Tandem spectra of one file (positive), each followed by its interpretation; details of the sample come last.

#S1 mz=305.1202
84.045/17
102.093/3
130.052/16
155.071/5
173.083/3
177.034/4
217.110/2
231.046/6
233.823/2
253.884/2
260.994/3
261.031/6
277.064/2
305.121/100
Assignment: Small ions: 102.093 C5H12NO+, 84.045 C4H6NO+. Commonly read as 84.045 (glutamate or glutamine fragment), though other structures fit. RT = 0.8 min

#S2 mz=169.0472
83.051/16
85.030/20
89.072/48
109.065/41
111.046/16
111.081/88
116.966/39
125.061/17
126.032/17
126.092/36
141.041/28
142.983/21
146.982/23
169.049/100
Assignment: Small ions: 85.030 C4H5O2+, 83.051 C5H7O+. RT = 0.8 min

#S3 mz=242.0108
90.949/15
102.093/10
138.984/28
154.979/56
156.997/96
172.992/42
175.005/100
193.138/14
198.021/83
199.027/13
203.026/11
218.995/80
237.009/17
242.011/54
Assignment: Probably not a sample metabolite as such: iron adduct ion, FeC8H12NO4+. RT = 0.8 min

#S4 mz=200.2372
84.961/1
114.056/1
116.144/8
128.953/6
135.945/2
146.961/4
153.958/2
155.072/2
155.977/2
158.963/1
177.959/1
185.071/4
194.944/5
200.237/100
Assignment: Best ion formula, uncertain: C13H30N+. This scan alone may not settle the call. RT = 0.8 min

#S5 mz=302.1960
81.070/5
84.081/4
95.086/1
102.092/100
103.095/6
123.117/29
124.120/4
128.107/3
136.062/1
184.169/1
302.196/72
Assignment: Tentatively CC1(C)CC(OC(=O)CCC(=O)O)CC(C)(C)N1CCO (C15H27NO5, [M+H]+). RT = 0.8 min.
Chance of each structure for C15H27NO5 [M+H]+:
  CC1(C)CC(OC(=O)CCC(=O)O)CC(C)(C)N1CCO, p=0.66
  CC1(C)CC(O)CC(C)(C)N1CCOC(=O)CCC(=O)O, p=0.05
  CCON1C(C)(C)CC(OC(=O)CCC(=O)O)CC1(C)C, p=0.04
  CC(O)N1C(C)(C)CC(OC(=O)CCC(=O)O)CC1(C)C, p=0.03
  other, p=0.22
Peak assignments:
  302.196: C15H28NO5+ (precursor)
  123.117: C9H15+
  102.092: C5H12NO+
  81.070: C6H9+

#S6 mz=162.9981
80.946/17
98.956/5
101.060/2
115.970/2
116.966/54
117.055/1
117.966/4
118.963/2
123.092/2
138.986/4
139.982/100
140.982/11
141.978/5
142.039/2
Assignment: Likely inorganic or metal-containing ion. RT = 0.9 min

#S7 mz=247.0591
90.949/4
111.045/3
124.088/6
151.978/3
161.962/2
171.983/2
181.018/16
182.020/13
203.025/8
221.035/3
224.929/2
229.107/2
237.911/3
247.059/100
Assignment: The ion is C9H12KN4O2+. This ion alone may not settle the call. RT = 0.9 min

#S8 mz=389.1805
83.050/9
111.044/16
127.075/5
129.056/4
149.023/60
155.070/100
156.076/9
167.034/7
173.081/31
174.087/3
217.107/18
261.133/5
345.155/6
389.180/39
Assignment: Tentatively 1,4,7,14,17-pentaoxacyclotricosane-8,13,18,23-tetrone, O=C1CCCCC(=O)OCCOC(=O)CCCCC(=O)OCCOCCO1 (C18H28O9, [M+H]+). RT = 0.9 min.
Chance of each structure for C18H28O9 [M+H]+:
  1,4,7,14,17-pentaoxacyclotricosane-8,13,18,23-tetrone, O=C1CCCCC(=O)OCCOC(=O)CCCCC(=O)OCCOCCO1, p=0.65
  other, p=0.35
Peak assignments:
  389.180: C18H29O9+ (precursor)
  345.155: C16H25O8+ loss of C2H4O
  261.133: C12H21O6+
  217.107: C10H17O5+
  167.034: C8H7O4+
  149.023: C8H5O3+
  127.075: C7H11O2+
  111.044: C6H7O2+
  83.050: C5H7O+

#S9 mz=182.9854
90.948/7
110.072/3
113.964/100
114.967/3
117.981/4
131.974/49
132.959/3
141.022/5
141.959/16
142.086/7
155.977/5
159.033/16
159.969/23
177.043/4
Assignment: Likely inorganic or metal-containing ion. RT = 0.9 min

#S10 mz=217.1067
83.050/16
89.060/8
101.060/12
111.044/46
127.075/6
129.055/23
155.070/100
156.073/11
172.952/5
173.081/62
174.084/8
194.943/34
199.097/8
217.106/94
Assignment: Best ion formula, uncertain: C10H17O5+. RT = 0.9 min.
Peak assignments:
  217.106: C10H17O5+ (precursor)
  199.097: C10H15O4+ loss of H2O
  129.055: C6H9O3+ loss of C4H8O2
  127.075: C7H11O2+ loss of C3H6O3
  111.044: C6H7O2+
  101.060: C5H9O2+
  89.060: C4H9O2+
  83.050: C5H7O+

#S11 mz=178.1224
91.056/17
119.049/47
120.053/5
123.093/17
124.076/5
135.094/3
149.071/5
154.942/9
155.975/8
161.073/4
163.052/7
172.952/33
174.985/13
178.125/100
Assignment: Mass differences fit C3H9N to 119.049. Small ions: 123.093 C7H11N2+. RT = 0.9 min

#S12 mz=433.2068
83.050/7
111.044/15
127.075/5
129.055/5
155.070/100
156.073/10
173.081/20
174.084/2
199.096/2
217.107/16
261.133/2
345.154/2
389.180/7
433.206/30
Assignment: Tentatively 1,4,7,14,17,20-hexaoxacyclohexacosane-8,13,21,26-tetrone, O=C1CCCCC(=O)OCCOCCOC(=O)CCCCC(=O)OCCOCCO1 (C20H32O10, [M+H]+). RT = 0.9 min.
Chance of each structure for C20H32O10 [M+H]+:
  1,4,7,14,17,20-hexaoxacyclohexacosane-8,13,21,26-tetrone, O=C1CCCCC(=O)OCCOCCOC(=O)CCCCC(=O)OCCOCCO1, p=0.67
  other, p=0.33
Peak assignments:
  433.206: C20H33O10+ (precursor)
  389.180: C18H29O9+ loss of C2H4O
  217.107: C10H17O5+
  129.055: C6H9O3+
  127.075: C7H11O2+
  111.044: C6H7O2+
  83.050: C5H7O+

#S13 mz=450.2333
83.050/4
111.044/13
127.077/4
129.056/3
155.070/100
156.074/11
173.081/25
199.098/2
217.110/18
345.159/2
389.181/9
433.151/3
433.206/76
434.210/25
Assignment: Likely 1,4,7,14,17,20-hexaoxacyclohexacosane-8,13,21,26-tetrone, O=C1CCCCC(=O)OCCOCCOC(=O)CCCCC(=O)OCCOCCO1 (C20H32O10, [M+NH4]+). Class: Carboxylic acids and derivatives. RT = 0.9 min.
Chance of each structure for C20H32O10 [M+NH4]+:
  1,4,7,14,17,20-hexaoxacyclohexacosane-8,13,21,26-tetrone, O=C1CCCCC(=O)OCCOCCOC(=O)CCCCC(=O)OCCOCCO1, p=0.74
  other, p=0.26
Peak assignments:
  433.206: C20H33O10+ loss of NH3
  389.181: C18H29O9+ loss of C2H7NO
  127.077: C7H11O2+
  111.044: C6H7O2+

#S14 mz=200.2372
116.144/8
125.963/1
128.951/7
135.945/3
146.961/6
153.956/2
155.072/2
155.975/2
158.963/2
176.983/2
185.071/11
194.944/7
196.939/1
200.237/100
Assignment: The ion is C13H30N+. RT = 0.9 min

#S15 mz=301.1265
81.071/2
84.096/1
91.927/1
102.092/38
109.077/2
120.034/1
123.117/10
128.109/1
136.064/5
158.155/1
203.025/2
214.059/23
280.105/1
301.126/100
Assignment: Ion C13H18N4NaO3+, likely [M+Na]+ of C13H18N4O3; structure open. This ion alone may not settle the call. RT = 0.9 min.
Peak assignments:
  301.126: C13H18N4NaO3+ (precursor)
  214.059: C9H9N3NaO2+ loss of C4H9NO
  123.117: C9H15+
  109.077: C6H9N2+
  102.092: C5H12NO+
  81.071: C6H9+

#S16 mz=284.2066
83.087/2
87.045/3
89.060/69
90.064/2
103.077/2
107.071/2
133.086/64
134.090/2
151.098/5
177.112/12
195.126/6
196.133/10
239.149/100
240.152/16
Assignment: Tentatively 3,6,9,12,15-Pentaoxaheptadecan-1-ol, CCOCCOCCOCCOCCOCCO (C12H26O6, [M+NH4]+). RT = 0.9 min.
Chance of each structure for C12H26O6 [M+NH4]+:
  3,6,9,12,15-Pentaoxaheptadecan-1-ol, CCOCCOCCOCCOCCOCCO, p=0.55
  other, p=0.45
Peak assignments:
  239.149: C10H23O6+ loss of C2H7N
  196.133: C11H18NO2+ loss of CH12O4
  151.098: C6H15O4+
  89.060: C4H9O2+

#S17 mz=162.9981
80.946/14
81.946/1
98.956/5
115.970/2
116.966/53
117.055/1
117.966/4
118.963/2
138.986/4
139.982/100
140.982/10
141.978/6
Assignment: Likely inorganic or metal-containing ion. RT = 1.0 min

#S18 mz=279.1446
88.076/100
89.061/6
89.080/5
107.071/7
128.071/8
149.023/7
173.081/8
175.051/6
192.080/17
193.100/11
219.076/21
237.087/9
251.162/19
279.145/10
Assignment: Ion C13H19N4O3+, likely [M+H]+ of C13H18N4O3; structure open. RT = 1.0 min.
Peak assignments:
  279.145: C13H19N4O3+ (precursor)
  219.076: C11H11N2O3+ loss of C2H8N2
  175.051: C9H7N2O2+
  149.023: C8H5O3+
  128.071: C6H10NO2+
  107.071: C4H11O3+
  88.076: C4H10NO+

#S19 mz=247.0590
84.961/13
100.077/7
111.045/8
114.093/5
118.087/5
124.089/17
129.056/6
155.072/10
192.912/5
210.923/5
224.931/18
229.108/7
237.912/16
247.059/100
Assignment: The ion is C9H12KN4O2+. This ion alone may not settle the call. RT = 1.0 min

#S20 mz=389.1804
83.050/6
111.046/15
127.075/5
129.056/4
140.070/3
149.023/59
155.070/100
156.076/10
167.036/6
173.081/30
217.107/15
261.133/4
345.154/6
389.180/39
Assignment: Tentatively 1,4,7,14,17-pentaoxacyclotricosane-8,13,18,23-tetrone, O=C1CCCCC(=O)OCCOC(=O)CCCCC(=O)OCCOCCO1 (C18H28O9, [M+H]+). RT = 1.0 min.
Chance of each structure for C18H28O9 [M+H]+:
  1,4,7,14,17-pentaoxacyclotricosane-8,13,18,23-tetrone, O=C1CCCCC(=O)OCCOC(=O)CCCCC(=O)OCCOCCO1, p=0.65
  other, p=0.35
Peak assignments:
  389.180: C18H29O9+ (precursor)
  345.154: C16H25O8+ loss of C2H4O
  261.133: C12H21O6+
  217.107: C10H17O5+
  149.023: C8H5O3+
  129.056: C6H9O3+
  127.075: C7H11O2+
  111.046: C6H7O2+
  83.050: C5H7O+

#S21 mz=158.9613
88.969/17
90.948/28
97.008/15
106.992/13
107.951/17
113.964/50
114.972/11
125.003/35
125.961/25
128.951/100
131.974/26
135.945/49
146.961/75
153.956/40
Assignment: Likely inorganic or metal-containing ion. RT = 1.0 min

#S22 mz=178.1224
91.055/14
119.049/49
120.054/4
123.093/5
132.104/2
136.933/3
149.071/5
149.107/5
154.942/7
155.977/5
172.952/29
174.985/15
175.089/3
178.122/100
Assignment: The ion is C11H16NO+. RT = 1.0 min

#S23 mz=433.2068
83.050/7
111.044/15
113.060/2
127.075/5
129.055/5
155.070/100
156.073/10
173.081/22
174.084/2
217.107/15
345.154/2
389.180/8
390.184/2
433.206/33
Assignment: Tentatively 1,4,7,14,17,20-hexaoxacyclohexacosane-8,13,21,26-tetrone, O=C1CCCCC(=O)OCCOCCOC(=O)CCCCC(=O)OCCOCCO1 (C20H32O10, [M+H]+). RT = 1.0 min.
Chance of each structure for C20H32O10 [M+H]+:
  1,4,7,14,17,20-hexaoxacyclohexacosane-8,13,21,26-tetrone, O=C1CCCCC(=O)OCCOCCOC(=O)CCCCC(=O)OCCOCCO1, p=0.67
  other, p=0.33
Peak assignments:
  433.206: C20H33O10+ (precursor)
  389.180: C18H29O9+ loss of C2H4O
  217.107: C10H17O5+
  129.055: C6H9O3+
  127.075: C7H11O2+
  111.044: C6H7O2+
  83.050: C5H7O+

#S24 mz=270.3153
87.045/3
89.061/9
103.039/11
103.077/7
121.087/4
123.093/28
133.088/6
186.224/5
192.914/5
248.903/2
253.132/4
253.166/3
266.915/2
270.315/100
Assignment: Best ion formula, uncertain: C18H40N+. RT = 1.0 min

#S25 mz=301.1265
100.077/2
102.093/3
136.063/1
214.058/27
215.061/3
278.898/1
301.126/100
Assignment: Ion C13H18N4NaO3+, likely [M+Na]+ of C13H18N4O3; structure open. This ion alone may not settle the call. RT = 1.0 min.
Peak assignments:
  301.126: C13H18N4NaO3+ (precursor)
  214.058: C9H9N3NaO2+ loss of C4H9NO
  102.093: C5H12NO+
  100.077: C5H10NO+

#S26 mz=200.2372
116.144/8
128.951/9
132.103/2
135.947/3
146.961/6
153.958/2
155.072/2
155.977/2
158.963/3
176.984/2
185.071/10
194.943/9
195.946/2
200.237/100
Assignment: The ion is C13H30N+. RT = 1.0 min

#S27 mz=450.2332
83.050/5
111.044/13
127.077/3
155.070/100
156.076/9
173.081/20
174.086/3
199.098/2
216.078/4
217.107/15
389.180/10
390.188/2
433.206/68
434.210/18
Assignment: Likely 1,4,7,14,17,20-hexaoxacyclohexacosane-8,13,21,26-tetrone, O=C1CCCCC(=O)OCCOCCOC(=O)CCCCC(=O)OCCOCCO1 (C20H32O10, [M+NH4]+). RT = 1.0 min.
Chance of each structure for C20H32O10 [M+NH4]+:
  1,4,7,14,17,20-hexaoxacyclohexacosane-8,13,21,26-tetrone, O=C1CCCCC(=O)OCCOCCOC(=O)CCCCC(=O)OCCOCCO1, p=0.74
  other, p=0.26
Peak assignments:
  433.206: C20H33O10+ loss of NH3
  389.180: C18H29O9+ loss of C2H7NO
  217.107: C10H17O5+
  111.044: C6H7O2+
  83.050: C5H7O+

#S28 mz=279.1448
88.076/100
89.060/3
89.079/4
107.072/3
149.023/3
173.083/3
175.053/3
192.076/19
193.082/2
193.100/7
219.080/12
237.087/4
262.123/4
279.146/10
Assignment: Ion C13H19N4O3+, likely [M+H]+ of C13H18N4O3; structure open. RT = 1.0 min.
Peak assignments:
  279.146: C13H19N4O3+ (precursor)
  192.076: C9H10N3O2+ loss of C4H9NO
  88.076: C4H10NO+

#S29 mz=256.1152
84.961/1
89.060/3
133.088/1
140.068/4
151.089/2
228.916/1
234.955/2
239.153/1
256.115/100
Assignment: Ion C10H19NNaO5+, likely [M+Na]+ of C10H19NO5; structure open. This scan alone may not settle the call. RT = 1.1 min.
Peak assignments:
  256.115: C10H19NNaO5+ (precursor)
  140.068: C5H11NNaO2+
  89.060: C4H9O2+

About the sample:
Source: Homo sapiens
Acquired on: Q Exactive
Study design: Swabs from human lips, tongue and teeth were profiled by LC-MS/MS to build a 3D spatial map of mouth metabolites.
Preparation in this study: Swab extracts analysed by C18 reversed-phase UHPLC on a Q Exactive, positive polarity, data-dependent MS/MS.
Material: mouth swab
Method: C18 RP-UHPLC, Q Exactive, positive mode
Title: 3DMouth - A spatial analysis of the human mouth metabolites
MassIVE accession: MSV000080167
